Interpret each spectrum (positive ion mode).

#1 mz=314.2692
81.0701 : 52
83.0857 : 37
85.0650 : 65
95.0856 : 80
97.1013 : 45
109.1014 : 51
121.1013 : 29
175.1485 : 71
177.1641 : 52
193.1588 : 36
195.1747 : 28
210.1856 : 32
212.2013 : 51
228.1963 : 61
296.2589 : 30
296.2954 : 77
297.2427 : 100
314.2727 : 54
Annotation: Mass differences fit NH3 to 297.2427, H2O to 296.2589. Fragments with one fitting formula: 109.1014 C8H13+, 97.1013 C7H13+, 95.0856 C7H11+, 85.0650 C5H9O+, 83.0857 C6H11+, 81.0701 C6H9+. No formula scored well. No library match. Eluted at 611 s.

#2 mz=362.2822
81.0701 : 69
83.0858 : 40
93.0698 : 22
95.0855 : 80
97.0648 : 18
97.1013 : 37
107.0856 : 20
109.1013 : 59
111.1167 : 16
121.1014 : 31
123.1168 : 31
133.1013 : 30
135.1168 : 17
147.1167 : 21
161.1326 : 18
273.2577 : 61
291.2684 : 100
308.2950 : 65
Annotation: Fragments with one fitting formula: 161.1326 C12H17+, 147.1167 C11H15+, 135.1168 C10H15+, 133.1013 C10H13+, 123.1168 C9H15+, 121.1014 C9H13+, 111.1167 C8H15+, 109.1013 C8H13+, 107.0856 C8H11+, 97.1013 C7H13+, 97.0648 C6H9O+, 95.0855 C7H11+, 93.0698 C7H9+, 83.0858 C6H11+, 81.0701 C6H9+. No formula scored well. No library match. Eluted at 649 s.

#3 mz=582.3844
81.0337 : 67 = C5H5O+
81.0702 : 16 = C6H9+
83.0858 : 12 = C6H11+
85.0286 : 9 = C4H5O2+
85.1013 : 13 = C6H13+
90.0550 : 11
95.0856 : 20 = C7H11+
97.0286 : 16 = C5H5O2+
97.1012 : 10 = C7H13+
99.0442 : 13 = C5H7O2+
109.0284 : 11 = C6H5O2+
109.1012 : 17 = C8H13+
123.1171 : 9 = C9H15+
127.0391 : 32 = C6H7O3+
187.0602 : 100 = C8H11O5+
239.2373 : 38 = C16H31O+
383.2787 : 12
425.2908 : 47
Annotation: [M+NH4]+ of C28H52O11; a weak lead is CCCCCCCCCCCCCCCC(=O)OC1C(O)C(COC(C)=O)OC(OCC(O)C(O)CO)C1O or something close to it. Class: Saccharolipids. Eluted at 647 s.

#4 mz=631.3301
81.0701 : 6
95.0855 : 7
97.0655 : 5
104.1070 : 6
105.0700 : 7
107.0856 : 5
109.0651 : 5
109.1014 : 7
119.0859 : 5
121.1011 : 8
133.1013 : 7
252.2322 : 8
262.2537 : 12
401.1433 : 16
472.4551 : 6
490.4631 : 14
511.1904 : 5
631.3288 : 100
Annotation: Fragments with one fitting formula: 133.1013 C10H13+, 121.1011 C9H13+, 119.0859 C9H11+, 109.1014 C8H13+, 109.0651 C7H9O+, 107.0856 C8H11+, 105.0700 C8H9+, 104.1070 C5H14NO+, 95.0855 C7H11+, 81.0701 C6H9+. No formula scored well. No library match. Eluted at 629 s.

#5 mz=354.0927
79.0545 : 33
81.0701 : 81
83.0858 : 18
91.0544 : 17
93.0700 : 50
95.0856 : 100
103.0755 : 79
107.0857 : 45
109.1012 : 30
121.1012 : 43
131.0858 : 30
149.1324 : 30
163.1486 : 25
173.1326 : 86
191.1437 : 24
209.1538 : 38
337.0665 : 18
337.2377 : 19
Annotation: Mass differences fit NH3 to 337.0665. Fragments with one fitting formula: 149.1324 C11H17+, 131.0858 C10H11+, 121.1012 C9H13+, 109.1012 C8H13+, 107.0857 C8H11+, 103.0755 C5H11O2+, 95.0856 C7H11+, 93.0700 C7H9+, 91.0544 C7H7+, 83.0858 C6H11+, 81.0701 C6H9+, 79.0545 C6H7+. Formula candidates: C17H21ClNO3S+ (96% of fragment height). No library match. Eluted at 597 s.

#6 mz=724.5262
93.0701 : 3
98.0965 : 6 = C6H12N+
107.0857 : 4 = C8H11+
119.0855 : 2
124.1122 : 3
126.1279 : 2
131.0853 : 2
133.1013 : 2
145.1012 : 3 = C11H13+
152.1435 : 2
244.2070 : 2
279.2441 : 3 = C17H31N2O+
612.4407 : 2
630.4506 : 4 = C41H60NO4+ loss of C2H10N2O2
670.4980 : 2
688.5070 : 13 = C43H66N3O4+ loss of 2 H2O
706.5162 : 66 = C43H68N3O5+ loss of H2O
724.5277 : 100 = C43H70N3O6+ precursor
Annotation: Best ion formula, uncertain: C43H70N3O6+. Eluted at 576 s.
Possible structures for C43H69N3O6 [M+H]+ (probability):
  27% CCCCCC1C=CC(CCCCCC(C(=O)O)C(O)CCC2(O)CC(Cc3ccnc(N)c3)CC2C(O)C2=NC=C(C(C)CC(C)C)C2)C(O)C1
  73% none of these

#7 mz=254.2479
81.0700 : 30 = C6H9+
83.0856 : 67 = C6H11+
95.0855 : 31 = C7H11+
97.0648 : 18 = C6H9O+
97.1012 : 53 = C7H13+
100.0757 : 21 = C5H10NO+
107.0855 : 19 = C8H11+
109.1012 : 22 = C8H13+
111.0804 : 19 = C7H11O+
111.1168 : 17 = C8H15+
114.0913 : 23 = C6H12NO+
121.1012 : 28 = C9H13+
135.1168 : 36 = C10H15+
149.1325 : 26
163.1481 : 16
219.2109 : 51 = C16H27+ loss of H2O + NH3
237.2213 : 37 = C16H29O+ loss of NH3
254.2479 : 100 = C16H32NO+ precursor
Annotation: Likely formula C16H31NO ([M+H]+, ion C16H32NO+). Class: Fatty Acyls. Eluted at 649 s.

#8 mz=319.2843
79.0544 : 2
81.0701 : 18 = C6H9+
83.0857 : 4 = C6H11+
85.1013 : 21 = C6H13+
89.0598 : 100
93.0700 : 3
95.0856 : 20 = C7H11+
97.1013 : 5 = C7H13+
107.0703 : 7 = C4H11O3+
107.0855 : 4
109.1013 : 14 = C8H13+
121.1012 : 5 = C9H13+
123.1169 : 7 = C9H15+
133.0860 : 18
135.1169 : 4
137.1325 : 3
151.0966 : 28 = C6H15O4+
301.2896 : 4
Annotation: [M+H]+ of C18H38O4; probably Triethylene Glycol Monododecyl Ether, CCCCCCCCCCCCOCCOCCOCCO or a near isomer. Class: Organooxygen compounds. Eluted at 656 s.
Possible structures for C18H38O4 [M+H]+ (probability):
  78% Triethylene Glycol Monododecyl Ether, CCCCCCCCCCCCOCCOCCOCCO
  22% none of these

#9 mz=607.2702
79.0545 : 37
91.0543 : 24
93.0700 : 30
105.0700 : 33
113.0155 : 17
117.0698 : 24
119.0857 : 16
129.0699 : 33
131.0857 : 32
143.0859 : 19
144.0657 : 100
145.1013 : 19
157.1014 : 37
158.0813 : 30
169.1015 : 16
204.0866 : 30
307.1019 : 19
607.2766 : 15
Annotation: Formula candidates: C26H43N2O14+ (92% of fragment height). Under C26H43N2O14+: main product ions: 307.1019 C12H19O9+, 204.0866 C8H14NO5+, 169.1015 C13H13+, 158.0813 C7H12NO3+, 157.1014 C12H13+, 145.1013 C11H13+, 144.0657 C6H10NO3+, 143.0859 C11H11+, 131.0857 C10H11+, 129.0699 C10H9+, 119.0857 C9H11+, 117.0698 C9H9+, 105.0700 C8H9+, 93.0700 C7H9+, 91.0543 C7H7+, 79.0545 C6H7+. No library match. Eluted at 608 s.

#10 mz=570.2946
81.0701 : 40 = C6H9+
93.0701 : 10 = C7H9+
95.0856 : 55 = C7H11+
107.0857 : 13 = C8H11+
109.1013 : 26 = C8H13+
119.0856 : 13 = C9H11+
121.1013 : 30 = C9H13+
123.1169 : 22 = C9H15+
133.1013 : 20 = C10H13+
135.1168 : 27 = C10H15+
137.1328 : 18 = C10H17+
147.1170 : 17 = C11H15+
151.1485 : 14 = C11H19+
161.1326 : 21 = C12H17+
175.1484 : 10 = C13H19+
217.1954 : 100 = C16H25+
235.2058 : 83 = C16H27O+
309.2429 : 40 = C19H33O3+
Annotation: Likely formula C25H44O11S ([M+NH4]+, ion C25H48NO11S+). Eluted at 572 s.

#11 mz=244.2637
83.0858 : 12 = C6H11+
85.1013 : 2
97.1013 : 9 = C7H13+
111.1169 : 3
188.1069 : 3
226.1808 : 2
226.2532 : 100 = C15H32N+ loss of H2O
244.2639 : 15 = C15H34NO+ precursor
Annotation: A weak lead: SPB 15:0;O, C15H33NO, [M+H]+. Eluted at 578 s.

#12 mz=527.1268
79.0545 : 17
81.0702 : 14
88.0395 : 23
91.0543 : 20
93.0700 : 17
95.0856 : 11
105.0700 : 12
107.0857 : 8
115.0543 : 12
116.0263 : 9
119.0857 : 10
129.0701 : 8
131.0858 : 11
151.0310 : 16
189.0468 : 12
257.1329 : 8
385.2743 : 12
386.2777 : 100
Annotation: Fragments with one fitting formula: 131.0858 C10H11+, 129.0701 C10H9+, 119.0857 C9H11+, 115.0543 C9H7+, 107.0857 C8H11+, 105.0700 C8H9+, 95.0856 C7H11+, 93.0700 C7H9+, 91.0543 C7H7+, 88.0395 C3H6NO2+, 81.0702 C6H9+, 79.0545 C6H7+. No formula scored well. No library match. Eluted at 597 s.

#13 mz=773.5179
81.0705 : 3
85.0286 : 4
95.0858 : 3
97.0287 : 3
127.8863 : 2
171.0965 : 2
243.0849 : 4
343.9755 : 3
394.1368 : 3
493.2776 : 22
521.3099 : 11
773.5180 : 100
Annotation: Fragments with one fitting formula: 97.0287 C5H5O2+, 95.0858 C7H11+, 85.0286 C4H5O2+. No formula scored well. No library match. Eluted at 772 s.

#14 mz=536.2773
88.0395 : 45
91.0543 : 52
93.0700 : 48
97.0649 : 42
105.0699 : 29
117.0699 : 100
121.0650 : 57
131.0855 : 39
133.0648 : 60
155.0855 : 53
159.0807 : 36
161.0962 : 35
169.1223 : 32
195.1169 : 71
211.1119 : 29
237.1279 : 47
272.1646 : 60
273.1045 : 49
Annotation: Fragments with one fitting formula: 169.1223 C10H17O2+, 155.0855 C12H11+, 131.0855 C10H11+, 121.0650 C8H9O+, 117.0699 C9H9+, 105.0699 C8H9+, 97.0649 C6H9O+, 93.0700 C7H9+, 91.0543 C7H7+, 88.0395 C3H6NO2+. Formula candidates: C28H43NO7P+ (100% of fragment height). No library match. Eluted at 617 s.

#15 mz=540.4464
85.1017 : 2
87.0441 : 4 = C4H7O2+
89.0598 : 100
107.0709 : 3
131.0706 : 2
133.0860 : 78
151.0986 : 2
177.1121 : 16
195.1231 : 2
221.1382 : 3
239.1496 : 5 = C10H23O6+
283.1769 : 4
311.0780 : 2
327.1660 : 3
327.2020 : 37 = C14H31O8+
447.3484 : 2
450.4631 : 2
540.4450 : 2 = C28H62NO8+ precursor
Annotation: [M+NH4]+ of C28H58O8; a weak lead is CCCCCCCCCCCCCCOCCOCCOCCOCCOCCOCCOCCO or something close to it. Class: Organooxygen compounds. Eluted at 675 s.
Possible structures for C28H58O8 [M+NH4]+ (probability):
  60% CCCCCCCCCCCCCCOCCOCCOCCOCCOCCOCCOCCO
  40% none of these

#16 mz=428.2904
81.0702 : 2
83.0857 : 2
95.0857 : 3
109.1012 : 3
119.0858 : 2
121.0649 : 2
123.1172 : 2
126.0914 : 3
133.1014 : 2
138.0916 : 6 = C8H12NO+
154.0864 : 4
236.1630 : 9 = C12H23NNaO2+
250.1781 : 7 = C13H25NNaO2+
264.1934 : 5 = C14H27NNaO2+
309.2790 : 13 = C20H37O2+
374.3041 : 3
392.3138 : 100 = C22H43NNaO3+ loss of HCl
428.2906 : 21 = C22H44ClNNaO3+ precursor
Annotation: Best ion formula, uncertain: C22H44ClNNaO3+. Eluted at 634 s.
Possible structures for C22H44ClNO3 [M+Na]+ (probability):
  8% CCCCCCCCC(O)C(Cl)CCCCCCCCCC(=O)NCCO (in silico)
  4% 2-(2-chloroethylamino)ethyl 12-hydroxyoctadecanoate, CCCCCCC(O)CCCCCCCCCCC(=O)OCCNCCCl
  88% none of these

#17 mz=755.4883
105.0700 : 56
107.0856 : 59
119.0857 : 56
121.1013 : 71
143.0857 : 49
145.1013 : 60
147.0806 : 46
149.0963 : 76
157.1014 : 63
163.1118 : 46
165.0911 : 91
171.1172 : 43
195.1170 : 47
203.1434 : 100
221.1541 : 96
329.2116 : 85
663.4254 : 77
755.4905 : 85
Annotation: Formula candidates: C48H67O7+ (100% of fragment height). Top candidate: [M+H]+ of C48H66O7. Under C48H67O7+: main product ions: 663.4254 C41H59O7+, 329.2116 C21H29O3+, 221.1541 C14H21O2+, 203.1434 C14H19O+, 195.1170 C15H15+, 171.1172 C13H15+, 165.0911 C10H13O2+, 163.1118 C11H15O+, 157.1014 C12H13+, 149.0963 C10H13O+, 147.0806 C10H11O+, 145.1013 C11H13+, 143.0857 C11H11+, 121.1013 C9H13+, 119.0857 C9H11+, 107.0856 C8H11+, 105.0700 C8H9+. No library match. Eluted at 629 s.

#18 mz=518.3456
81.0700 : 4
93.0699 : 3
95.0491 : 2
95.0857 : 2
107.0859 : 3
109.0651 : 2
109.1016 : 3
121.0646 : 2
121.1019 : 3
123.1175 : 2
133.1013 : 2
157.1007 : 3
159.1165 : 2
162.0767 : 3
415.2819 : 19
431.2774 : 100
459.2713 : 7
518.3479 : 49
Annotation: Formula candidates: C28H49NNaO6+ (86% of fragment height). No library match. Eluted at 605 s.

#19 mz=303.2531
81.0701 : 60 = C6H9+
83.0857 : 32 = C6H11+
85.1014 : 45 = C6H13+
93.0702 : 26 = C7H9+
95.0857 : 100 = C7H11+
97.1013 : 30 = C7H13+
107.0856 : 43 = C8H11+
109.1013 : 80 = C8H13+
119.0856 : 38 = C9H11+
121.1011 : 32 = C9H13+
123.1167 : 36 = C9H15+
133.1014 : 29 = C10H13+
147.1170 : 29 = C11H15+
159.1171 : 33 = C12H15+
173.1330 : 29
211.2060 : 35 = C14H27O+ loss of C3H8O3
285.1855 : 36
285.2442 : 82
Annotation: A weak lead: MG 14:0, C17H34O4, [M+H]+. Eluted at 607 s.

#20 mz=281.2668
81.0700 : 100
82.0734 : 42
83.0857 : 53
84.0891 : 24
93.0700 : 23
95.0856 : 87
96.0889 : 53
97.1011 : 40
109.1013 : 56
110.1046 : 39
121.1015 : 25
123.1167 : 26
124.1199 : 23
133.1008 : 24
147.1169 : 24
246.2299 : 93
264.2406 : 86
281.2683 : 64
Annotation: A weak lead: FA 18:2 amide, C18H33NO, [M+H]+. What was isolated is the M+1 isotope of that ion. Eluted at 678 s.

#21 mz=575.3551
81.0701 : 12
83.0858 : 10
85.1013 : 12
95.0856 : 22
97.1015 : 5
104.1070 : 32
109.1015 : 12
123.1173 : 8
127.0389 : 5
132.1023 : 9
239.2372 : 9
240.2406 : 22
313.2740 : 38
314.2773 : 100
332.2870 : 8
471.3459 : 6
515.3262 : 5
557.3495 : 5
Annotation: Best ion formula, uncertain: C31H52NaO8+. Another ion of the same compound would help confirm this. Eluted at 636 s.

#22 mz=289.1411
81.0701 : 8 = C6H9+
107.0855 : 11 = C8H11+
119.0857 : 9 = C9H11+
121.1009 : 9 = C9H13+
133.1014 : 10 = C10H13+
145.1013 : 12 = C11H13+
157.1017 : 9 = C12H13+
159.1168 : 12 = C12H15+
171.1171 : 8 = C13H15+
173.0963 : 9 = C12H13O+
173.1325 : 8 = C13H17+
175.0755 : 34 = C11H11O2+
229.1584 : 13
231.1379 : 18 = C15H19O2+ loss of H3NaO2
233.1178 : 21 = C14H17O3+ loss of CH5NaO
243.1746 : 10
271.1698 : 23
289.1418 : 100 = C15H22NaO4+ precursor
Annotation: Likely formula C15H22O4 ([M+Na]+, ion C15H22NaO4+). Eluted at 602 s.

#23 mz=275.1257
95.0856 : 9 = C7H11+
105.0698 : 8 = C8H9+
107.0855 : 9 = C8H11+
109.1011 : 8 = C8H13+
119.0858 : 10 = C9H11+
131.0852 : 8 = C10H11+
133.1014 : 8 = C10H13+
145.1013 : 13 = C11H13+
157.1012 : 10 = C12H13+
159.1168 : 13 = C12H15+
173.1328 : 14 = C13H17+
201.1276 : 9 = C14H17O+ loss of H3NaO3
215.1433 : 8
229.1229 : 9
229.1585 : 8
257.1542 : 10
257.1910 : 15
275.1261 : 100 = C14H20NaO4+ precursor
Annotation: Likely formula C14H20O4 ([M+Na]+, ion C14H20NaO4+). Eluted at 571 s.

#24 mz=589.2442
85.0765 : 1 = C4H9N2+
91.8692 : 1
391.0320 : 1
442.2179 : 1 = C32H28NO+
446.2502 : 1
457.2431 : 1
470.2113 : 2 = C33H28NO2+
471.2196 : 3
472.2242 : 2
473.2319 : 1
483.2190 : 1 = C32H27N4O+
485.2338 : 12
487.2152 : 1
501.2316 : 1 = C34H31NO3+•
513.2302 : 1
529.2230 : 12 = C33H29N4O3+ loss of C2H4O2
530.2358 : 4
589.2448 : 100 = C35H33N4O5+ precursor
Annotation: Best ion formula, uncertain: C35H33N4O5+. Eluted at 679 s.
Possible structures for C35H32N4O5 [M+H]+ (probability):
  27% C=CC1=C(C)c2cc3[nH]c(c(C=CC(=O)O)c3C)c3c4nc(cc5[nH]c(cc1n2)c(C)c5CC)C(C)=C4C(=O)C3C(=O)OC
  73% none of these

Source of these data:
Source given for the study: environmental samples
Acquired on: Q Exactive
Run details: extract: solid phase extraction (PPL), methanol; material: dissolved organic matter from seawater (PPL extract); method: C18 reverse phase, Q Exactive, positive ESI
Dataset: Lab ETNP 2017 and 2018
Keywords: DOM, marine metabolomes
